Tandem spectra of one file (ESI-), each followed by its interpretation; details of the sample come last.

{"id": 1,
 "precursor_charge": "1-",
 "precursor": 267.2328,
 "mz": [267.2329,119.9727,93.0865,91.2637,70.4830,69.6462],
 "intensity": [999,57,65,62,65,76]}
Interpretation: Best ion formula, uncertain: C17H31O2-. A better scan would help confirm this. RT 1396 s. CE 30.

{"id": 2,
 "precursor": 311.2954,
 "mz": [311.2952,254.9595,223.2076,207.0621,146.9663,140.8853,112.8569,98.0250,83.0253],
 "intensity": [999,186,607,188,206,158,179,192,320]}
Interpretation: Best ion formula, uncertain: C20H39O2-. The spectrum may be mixed. RT 1397 s. CE 30.

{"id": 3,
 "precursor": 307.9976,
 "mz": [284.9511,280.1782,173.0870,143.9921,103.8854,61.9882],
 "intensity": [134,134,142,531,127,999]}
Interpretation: Probably not a sample metabolite as such: salt cluster ion, C6H9NO9Na3-. A better scan would help confirm this. RT 1397 s. CE 30.

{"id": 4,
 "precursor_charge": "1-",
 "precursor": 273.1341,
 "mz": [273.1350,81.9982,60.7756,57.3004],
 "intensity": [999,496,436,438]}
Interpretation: Best ion formula, uncertain: C13H21O6-. A better scan would help confirm this. Some main peaks are unassigned, so the spectrum may be mixed. RT 1397 s. CE 30.

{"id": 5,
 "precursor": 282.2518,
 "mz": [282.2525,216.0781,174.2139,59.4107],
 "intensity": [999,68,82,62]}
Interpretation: Best ion formula, uncertain: C18H33O2-. What was isolated is the M+1 isotope of that ion. RT 1397 s. CE 30.

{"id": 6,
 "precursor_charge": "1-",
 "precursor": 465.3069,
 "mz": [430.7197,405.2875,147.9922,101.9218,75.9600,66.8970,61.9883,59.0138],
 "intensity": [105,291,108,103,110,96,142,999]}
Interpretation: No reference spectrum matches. Formula: undetermined. Neutral losses: C2H4O2 to 405.2875. RT 1397 s. CE 30.

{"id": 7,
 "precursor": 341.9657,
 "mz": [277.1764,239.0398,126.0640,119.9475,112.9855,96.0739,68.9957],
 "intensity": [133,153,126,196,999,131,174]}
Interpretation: Likely inorganic or metal-containing ion. A better scan would help confirm this. RT 1397 s. CE 30.

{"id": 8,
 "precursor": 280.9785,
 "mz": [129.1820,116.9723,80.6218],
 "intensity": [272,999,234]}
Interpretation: Probably not a sample metabolite as such: salt cluster ion, C6H9O6ClNa3-. A better scan would help confirm this. The spectrum may be mixed. RT 1397 s. CE 30.

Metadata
Species: Caenorhabditis elegans
Instrument: Thermo Orbitrap ID-X Tribrid
Time: day 1 adult
Method: negative mode lipidomics, C18
Genotype: osm-8(dr170) mutant
Material: whole worms (day 1 adults)
Medium: NGM plates with OP50, 51 mM NaCl
Sample metadata: sample source: C.Elegans tissue
Study: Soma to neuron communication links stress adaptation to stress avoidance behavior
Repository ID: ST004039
